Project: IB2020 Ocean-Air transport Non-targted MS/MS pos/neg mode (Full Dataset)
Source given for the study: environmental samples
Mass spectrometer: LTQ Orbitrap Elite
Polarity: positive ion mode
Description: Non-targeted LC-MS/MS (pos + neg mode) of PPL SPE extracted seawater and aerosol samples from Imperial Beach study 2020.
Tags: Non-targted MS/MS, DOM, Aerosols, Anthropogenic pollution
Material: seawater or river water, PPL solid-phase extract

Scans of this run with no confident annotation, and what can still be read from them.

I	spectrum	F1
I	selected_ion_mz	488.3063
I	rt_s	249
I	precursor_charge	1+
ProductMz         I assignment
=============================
  87.0437        85 C4H7O2+
  89.0595       230 C4H9O2+
 104.1068       133 C5H14NO+
 110.0602        84 C6H8NO+
 113.0596        80 C6H9O2+
 117.0541       999 C5H9O3+
 120.0805        80 C8H10N+
 124.0755        89 C7H10NO+
 124.9514        89
 128.0707       125 C6H10NO2+
 132.1020        79 C6H14NO2+
 133.0853       367 C6H13O3+
 142.0862        89 C7H12NO2+
 152.0703       127 C8H10NO2+
 157.0852        85 C8H13O3+
 161.0813       113
 177.1118       116 C8H17O4+
 199.0754        89
 209.0818        81
 255.0298        82
 271.0955        83
 325.1390       120
 396.1797       137
 442.1906       195
 444.1653        83
 456.1199        81
 456.1744       202
 470.1882       635
ID: Ion formula probably C21H46NO11+.

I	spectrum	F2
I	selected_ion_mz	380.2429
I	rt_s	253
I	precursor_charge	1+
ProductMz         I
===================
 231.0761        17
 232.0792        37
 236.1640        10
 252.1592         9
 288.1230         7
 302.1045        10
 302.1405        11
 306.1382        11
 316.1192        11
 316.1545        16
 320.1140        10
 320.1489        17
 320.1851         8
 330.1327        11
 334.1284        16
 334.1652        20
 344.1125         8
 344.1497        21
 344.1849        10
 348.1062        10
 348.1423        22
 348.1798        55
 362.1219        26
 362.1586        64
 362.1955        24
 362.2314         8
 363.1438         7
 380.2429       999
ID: Ion formula probably C21H34NO5+. Another ion of the same compound would help confirm this.

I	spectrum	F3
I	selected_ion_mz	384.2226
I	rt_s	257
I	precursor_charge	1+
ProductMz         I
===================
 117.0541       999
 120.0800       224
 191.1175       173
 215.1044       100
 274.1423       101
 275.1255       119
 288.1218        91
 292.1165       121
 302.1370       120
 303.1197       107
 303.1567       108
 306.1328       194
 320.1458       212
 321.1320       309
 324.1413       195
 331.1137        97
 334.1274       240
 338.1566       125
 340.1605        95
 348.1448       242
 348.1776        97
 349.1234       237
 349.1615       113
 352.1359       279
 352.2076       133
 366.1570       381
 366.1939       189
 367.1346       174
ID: By mass alone: 120.0800 C8H10N+, 117.0541 C5H9O3+. Often a marker: 120.0800 (phenylalanine immonium); isomers are possible. Formula: undetermined. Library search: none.

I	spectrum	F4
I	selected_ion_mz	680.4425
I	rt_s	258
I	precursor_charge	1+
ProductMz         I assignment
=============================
  87.0435       120 C4H7O2+
  89.0592       994 C4H9O2+
 107.0700        68 C4H11O3+
 117.0907        21
 131.0698        67 C6H11O3+
 133.0854       999 C6H13O3+
 149.1167        22
 151.0960        28
 175.0959        37
 177.1118       201 C8H17O4+
ID: Likely formula C30H62O15 ([M+NH4]+, ion C30H66NO15+). Likely class: Organooxygen compounds.
Candidates for C30H62O15 [M+NH4]+, with the chance of each: CCOCCOCCOCCOCCOCCOCCOCCOCCOCCOCCOCCOCCOCCOCCO 43% | OCCOCCOCCOCCOCCOCCOCCCCOCCOCCOCCOCCOCCOCCOCCO 17% | other 40%

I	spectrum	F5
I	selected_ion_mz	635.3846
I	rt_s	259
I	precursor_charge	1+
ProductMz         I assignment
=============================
  87.0435       146 C4H7O2+
  89.0592       999 C4H9O2+ (piece *CCOCCO)
 107.0696        80 C4H11O3+ (piece *OCCOCCO)
 117.0912        22
 130.0863        31
 131.0696        44 C6H11O3+
 133.0854       794 C6H13O3+ (piece *CCOCCOCCO)
 135.0806        21
 175.0965        20
 177.1117       116 C8H17O4+ (piece *CCOCCOCCOCCO)
ID: [M+H]+ of C28H58O15, probably HO-PEG14-OH, OCCOCCOCCOCCOCCOCCOCCOCCOCCOCCOCCOCCOCCOCCO. Likely class: Organooxygen compounds.
Candidates for C28H58O15 [M+H]+, with the chance of each: HO-PEG14-OH, OCCOCCOCCOCCOCCOCCOCCOCCOCCOCCOCCOCCOCCOCCO 71% | other 29%

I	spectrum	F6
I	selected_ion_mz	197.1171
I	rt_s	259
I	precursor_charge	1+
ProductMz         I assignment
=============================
  93.0695        12
 107.0851        53 C8H11+ (loss of C3H6O3)
 133.1008        49 C10H13+ (loss of CH2O2 + H2O)
 135.1165       219 C10H15+ (loss of CH2O3)
 137.0595        15
 137.0957        22
 151.1114        22
 161.0957        91 C11H13O+ (loss of 2 H2O)
 163.0536        17
 169.1006        27
 173.0380        16
 177.0331        13
 179.1062       566 C11H15O2+ (loss of H2O)
 185.0381        39
 187.0538        49
 191.0487        38
 197.1174       999 C11H17O3+ (precursor)
ID: Tentatively Loliolide, CC1(C)CC(O)CC2(C)OC(=O)C=C12 or a related isomer (C11H16O3, [M+H]+).
Candidates for C11H16O3 [M+H]+, with the chance of each: Loliolide, CC1(C)CC(O)CC2(C)OC(=O)C=C12 41% | other 59%

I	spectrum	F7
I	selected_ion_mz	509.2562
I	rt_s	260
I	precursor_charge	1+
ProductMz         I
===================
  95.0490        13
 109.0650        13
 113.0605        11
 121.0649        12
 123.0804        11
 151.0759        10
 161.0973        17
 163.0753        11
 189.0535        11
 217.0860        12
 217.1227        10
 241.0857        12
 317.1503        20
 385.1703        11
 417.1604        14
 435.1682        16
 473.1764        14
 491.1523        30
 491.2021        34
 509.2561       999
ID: The ion is C21H42NaO12+. Another ion of the same compound would help confirm this.

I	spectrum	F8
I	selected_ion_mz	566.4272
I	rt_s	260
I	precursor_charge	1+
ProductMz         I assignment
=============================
 114.0906        46 C6H12NO+
 209.1642       158 C12H21N2O+
 226.1896        21
 228.1588        82 C12H22NO3+
 322.2475       225 C18H32N3O2+
 323.2292        20
 339.2729        48 C18H35N4O2+
 340.2574        44 C18H34N3O3+
 341.2416       103 C18H33N2O4+
 434.3431        22
 435.3312       285 C24H43N4O3+
 452.3514        22
 453.3416       104 C24H45N4O4+
 548.2183        45
 548.4144       862 C30H54N5O4+ (loss of H2O)
 566.4243       999 C30H56N5O5+ (precursor)
ID: Tentatively O=C1CCCCCNC(=O)CCCCCNC(=O)CCCCCNC(=O)CCCCCNC(=O)CCCCCN1 (C30H55N5O5, [M+H]+).
Candidates for C30H55N5O5 [M+H]+, with the chance of each: O=C1CCCCCNC(=O)CCCCCNC(=O)CCCCCNC(=O)CCCCCNC(=O)CCCCCN1 56% | other 44%

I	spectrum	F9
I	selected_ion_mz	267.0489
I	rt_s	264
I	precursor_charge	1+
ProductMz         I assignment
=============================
  58.0647       478  C3H8N+
 207.1008        36
 221.1167        37
 221.1346        21
 221.9906       999 C10H9BrN+ (loss of C2H7N)
 239.1058        26
 239.1428        29
 249.1066        35
 249.1332        28
 267.0486       260 C12H16BrN2+ (precursor)
ID: Tentatively 5-Bromo-DMT, CN(C)CCc1c[nH]c2ccc(Br)cc12 (C12H15BrN2, [M+H]+). Likely class: Indoles and derivatives.
Candidates for C12H15BrN2 [M+H]+, with the chance of each: 5-Bromo-DMT, CN(C)CCc1c[nH]c2ccc(Br)cc12 52% | 2-(6-bromo-1H-indol-3-yl)-N,N-dimethylethanamine, CN(C)CCc1c[nH]c2cc(Br)ccc12 10% | other 38%

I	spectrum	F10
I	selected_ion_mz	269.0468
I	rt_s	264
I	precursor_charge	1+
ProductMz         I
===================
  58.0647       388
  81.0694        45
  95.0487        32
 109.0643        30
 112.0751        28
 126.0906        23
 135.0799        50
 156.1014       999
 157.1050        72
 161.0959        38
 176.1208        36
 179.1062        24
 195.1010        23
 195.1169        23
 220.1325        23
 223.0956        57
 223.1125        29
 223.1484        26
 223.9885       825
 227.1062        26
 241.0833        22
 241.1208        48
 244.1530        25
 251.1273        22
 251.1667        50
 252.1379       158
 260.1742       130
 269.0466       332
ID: Precursor loses C2H7N to 223.9885. By mass alone: 135.0799 C9H11O+, 58.0647 C3H8N+. Formula: undetermined. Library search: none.

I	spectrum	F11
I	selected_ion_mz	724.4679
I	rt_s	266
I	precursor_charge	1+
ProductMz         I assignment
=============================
  87.0434       162 C4H7O2+
  89.0591       999 C4H9O2+
 107.0697        86 C4H11O3+
 117.0898        24
 130.0851        34
 131.0696        75 C6H11O3+
 133.0852       954 C6H13O3+
 175.0953        33
 177.1113       190 C8H17O4+
ID: Ion formula probably C32H70NO16+.
Candidates for C32H66O16 [M+NH4]+, with the chance of each: OCCOCCOCCOCCOCCOCCOCCOCCCCOCCOCCOCCOCCOCCOCCOCCO (in silico) 11% | CCOCCOCCOCCOCCOCCOCCOCCOCCOCCOCCOCCOCCOCCOCCOCCO 4% | other 85%

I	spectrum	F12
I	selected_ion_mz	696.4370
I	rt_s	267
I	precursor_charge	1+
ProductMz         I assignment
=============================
  50.0167        59
  74.9750        57
  87.0432       175 C4H7O2+
  89.0591       981 C4H9O2+
  98.0670        53
  99.0956        59
 101.0162        60
 131.0695        64 C6H11O3+
 133.0851       999 C6H13O3+
 144.9290        63
 163.0202        55
 177.1119       228 C8H17O4+
 190.1067       423 C8H16NO4+
 217.1323       145
 235.1423       108
 245.1270       102
 263.1375       147
 264.1447        75
 299.9414        74
 303.2655        57
 613.1948        61
ID: Ion formula probably C30H66NO16+.

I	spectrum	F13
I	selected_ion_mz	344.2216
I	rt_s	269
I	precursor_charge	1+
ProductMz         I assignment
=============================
 149.0950         7 C10H13O+
 171.1492         5
 176.1068        15 C11H14NO+
 177.1505         9
 202.1587         9 C14H20N+
 229.1825         5
 263.1253         5
 274.1782         6 C17H24NO2+ (loss of C4H6O)
 281.1380         6
 284.0897        12
 284.1295         5
 294.1321         5
 298.1471        13
 300.2310       131 C20H30NO+ (loss of CO2)
 309.1328         6
 312.1384         7
 316.1187         7
 316.1561        10
 326.1038        12
 326.1402        19
 327.1362         5
 344.2201       999 C21H30NO3+ (precursor)
ID: Ion formula probably C21H30NO3+.
Candidates for C21H29NO3 [M+H]+, with the chance of each: CCc1cc(CCC2(C3CCCC3)CC(O)=CC(=O)O2)cc(CC)n1 10% | other 90%

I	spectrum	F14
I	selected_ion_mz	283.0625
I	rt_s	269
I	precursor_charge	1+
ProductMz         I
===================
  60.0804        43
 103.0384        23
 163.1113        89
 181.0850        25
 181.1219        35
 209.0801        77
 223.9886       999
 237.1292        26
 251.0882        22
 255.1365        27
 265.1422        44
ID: Precursor loses C3H9N to 223.9886. By mass alone: 163.1113 C11H15O+. Formula: undetermined. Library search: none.

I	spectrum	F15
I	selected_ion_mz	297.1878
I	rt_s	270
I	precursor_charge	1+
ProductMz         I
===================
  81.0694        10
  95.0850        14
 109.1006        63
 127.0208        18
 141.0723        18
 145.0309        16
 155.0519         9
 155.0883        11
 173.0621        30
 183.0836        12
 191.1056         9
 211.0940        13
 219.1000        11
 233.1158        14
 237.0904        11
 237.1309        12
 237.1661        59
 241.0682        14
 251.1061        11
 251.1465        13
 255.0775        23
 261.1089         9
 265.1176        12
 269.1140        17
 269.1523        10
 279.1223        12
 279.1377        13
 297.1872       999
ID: Precursor loses C2H4O2 to 237.1661. Candidate ion formulas, none certain: C17H29O2S+ (48% of fragment height). Assuming C17H29O2S+: fragments: 237.1661 C15H25S+, 191.1056 C12H15O2+, 183.0836 C10H15OS+, 173.0621 C8H13O2S+, 155.0883 C9H15S+, 155.0519 C8H11OS+, 145.0309 C6H9O2S+, 141.0723 C8H13S+, 127.0208 C6H7OS+, 109.1006 C8H13+, 95.0850 C7H11+, 81.0694 C6H9+. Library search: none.

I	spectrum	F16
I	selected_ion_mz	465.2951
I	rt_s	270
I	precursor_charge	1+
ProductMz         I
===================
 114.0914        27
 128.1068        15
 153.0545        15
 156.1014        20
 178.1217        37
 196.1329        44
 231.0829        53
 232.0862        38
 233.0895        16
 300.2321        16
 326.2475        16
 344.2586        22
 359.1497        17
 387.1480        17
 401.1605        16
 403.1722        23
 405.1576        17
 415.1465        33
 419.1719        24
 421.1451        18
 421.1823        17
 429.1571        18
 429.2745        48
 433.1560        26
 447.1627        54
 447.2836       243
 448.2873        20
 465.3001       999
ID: Precursor loses H2O to 447.2836. By mass alone: 156.1014 C8H14NO2+, 128.1068 C7H14NO+. Formula: undetermined. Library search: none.

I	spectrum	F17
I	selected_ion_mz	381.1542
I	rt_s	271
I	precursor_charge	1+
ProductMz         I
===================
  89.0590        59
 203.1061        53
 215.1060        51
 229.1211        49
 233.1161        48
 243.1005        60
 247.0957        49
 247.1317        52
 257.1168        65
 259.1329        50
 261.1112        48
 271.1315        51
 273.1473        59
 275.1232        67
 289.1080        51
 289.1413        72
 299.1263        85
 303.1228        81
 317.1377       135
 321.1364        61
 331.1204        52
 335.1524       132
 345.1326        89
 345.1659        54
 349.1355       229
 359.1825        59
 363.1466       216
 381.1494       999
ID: Precursor loses 2 H2O to 345.1326, CH2O2 + H2O to 317.1377. By mass alone: 89.0590 C4H9O2+. Often a marker: 89.0590 (polyethylene glycol unit); isomers are possible. Formula: undetermined. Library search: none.

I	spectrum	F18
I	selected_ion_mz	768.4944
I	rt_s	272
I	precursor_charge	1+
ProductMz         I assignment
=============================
  87.0435       156 C4H7O2+
  89.0592       999 C4H9O2+
 107.0697        88 C4H11O3+
 117.0905        28
 130.0856        28
 131.0697        75 C6H11O3+
 133.0854       866 C6H13O3+
 134.0886        23
 175.0959        33
 177.1115       163 C8H17O4+
 651.2951        20
ID: Likely formula C34H70O17 ([M+NH4]+, ion C34H74NO17+). Likely class: Organooxygen compounds.
Candidates for C34H70O17 [M+NH4]+, with the chance of each: CCC(CO)(COCCOCCOCCOCCOCCOCCOCCO)COCCOCCOCCOCCOCCOCCOCCO (in silico) 7% | CCC(COCCOCCOCCOCCO)(COCCOCCOCCOCCOCCO)COCCOCCOCCOCCOCCO (in silico) 4% | other 89%

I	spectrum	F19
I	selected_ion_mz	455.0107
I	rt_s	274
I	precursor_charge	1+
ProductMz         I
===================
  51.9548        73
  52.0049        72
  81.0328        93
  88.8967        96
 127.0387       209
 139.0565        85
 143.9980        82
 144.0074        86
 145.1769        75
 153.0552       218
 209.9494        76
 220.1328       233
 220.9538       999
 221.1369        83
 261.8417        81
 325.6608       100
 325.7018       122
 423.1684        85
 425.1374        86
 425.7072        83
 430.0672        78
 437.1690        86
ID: By mass alone: 127.0387 C6H7O3+, 81.0328 C5H5O+. Formula: undetermined. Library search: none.
